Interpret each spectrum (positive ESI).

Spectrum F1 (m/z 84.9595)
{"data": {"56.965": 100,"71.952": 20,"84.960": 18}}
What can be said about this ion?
Likely inorganic or metal-containing ion. Elutes at 0.1 min.

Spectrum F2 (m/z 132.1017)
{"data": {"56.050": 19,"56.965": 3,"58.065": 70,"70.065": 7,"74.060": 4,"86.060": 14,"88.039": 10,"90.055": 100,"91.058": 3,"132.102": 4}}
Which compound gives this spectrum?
Likely formula C6H13NO2 ([M+H]+, ion C6H14NO2+). Elutes at 1.4 min.
Peak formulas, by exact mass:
  56.050 = C3H6N+ loss of C3H8O2
  58.065 = C3H8N+ loss of C3H6O2
  70.065 = C4H8N+ loss of C2H6O2
  86.060 = C4H8NO+ loss of C2H6O
  88.039 = C3H6NO2+ loss of C3H8
  90.055 = C3H8NO2+ loss of C3H6
  132.102 = C6H14NO2+ (precursor)

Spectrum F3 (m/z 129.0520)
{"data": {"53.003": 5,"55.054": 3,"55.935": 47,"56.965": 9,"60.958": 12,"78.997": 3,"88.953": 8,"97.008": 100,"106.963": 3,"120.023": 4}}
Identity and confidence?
Ion formula probably C4H10NaO3+. Some main peaks are unassigned, so the spectrum may be mixed. Elutes at 0.8 min.

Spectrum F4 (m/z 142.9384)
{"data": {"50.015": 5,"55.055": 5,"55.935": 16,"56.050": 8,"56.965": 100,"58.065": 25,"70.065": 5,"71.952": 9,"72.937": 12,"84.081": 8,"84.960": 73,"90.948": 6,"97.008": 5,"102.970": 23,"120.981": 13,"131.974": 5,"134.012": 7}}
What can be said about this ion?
Likely inorganic or metal-containing ion. Elutes at 1.5 min.

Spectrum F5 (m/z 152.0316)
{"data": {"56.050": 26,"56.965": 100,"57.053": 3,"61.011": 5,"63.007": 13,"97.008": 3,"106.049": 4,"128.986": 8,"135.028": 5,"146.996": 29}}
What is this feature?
Ion formula probably C5H7NNaO3+. Another ion of the same compound would help confirm this. Some main peaks are unassigned, so the spectrum may be mixed. Elutes at 1.5 min.

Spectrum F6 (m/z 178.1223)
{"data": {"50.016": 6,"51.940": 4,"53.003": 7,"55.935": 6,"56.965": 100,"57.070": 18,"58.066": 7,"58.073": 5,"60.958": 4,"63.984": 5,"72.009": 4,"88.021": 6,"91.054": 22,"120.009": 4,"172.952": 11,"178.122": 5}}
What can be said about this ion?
Composition C11H16NO+; not identified further. Some main peaks are unassigned, so the spectrum may be mixed. Elutes at 1.0 min.

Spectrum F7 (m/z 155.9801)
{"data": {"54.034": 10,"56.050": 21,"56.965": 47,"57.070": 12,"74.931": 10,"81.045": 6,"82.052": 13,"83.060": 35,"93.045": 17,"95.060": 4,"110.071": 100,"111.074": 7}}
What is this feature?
Not annotated. Elutes at 1.1 min.

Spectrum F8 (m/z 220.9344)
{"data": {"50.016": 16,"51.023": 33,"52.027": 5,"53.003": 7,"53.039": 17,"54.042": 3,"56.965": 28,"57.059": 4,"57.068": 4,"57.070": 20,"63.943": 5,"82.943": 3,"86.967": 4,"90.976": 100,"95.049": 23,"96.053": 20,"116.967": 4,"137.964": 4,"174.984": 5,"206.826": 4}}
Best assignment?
No annotation. Elutes at 0.4 min.

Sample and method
Organism or sample type: Homo sapiens
Mass spectrometer: Q Exactive
Clinical group: first episode psychosis
Material: plasma
Dataset: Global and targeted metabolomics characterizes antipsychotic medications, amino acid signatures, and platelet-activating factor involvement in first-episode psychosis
